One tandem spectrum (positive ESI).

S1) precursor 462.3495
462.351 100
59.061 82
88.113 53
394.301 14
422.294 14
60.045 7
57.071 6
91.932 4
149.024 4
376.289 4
Low-mass fragments fit 88.113 C5H14N+, 60.045 C2H6NO+, 59.061 C2H7N2+, 57.071 C4H9+. Candidate ion formulas, none certain: C30H44N3O+, score 0.13. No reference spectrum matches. RT 499 s.

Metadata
Source: Homo sapiens
Mass spectrometer: Q-Exactive
Preparation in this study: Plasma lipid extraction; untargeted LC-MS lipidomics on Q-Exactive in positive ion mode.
Clinical group: normal control
Material: plasma
Method: positive mode LC-MS, Q-Exactive
Dataset: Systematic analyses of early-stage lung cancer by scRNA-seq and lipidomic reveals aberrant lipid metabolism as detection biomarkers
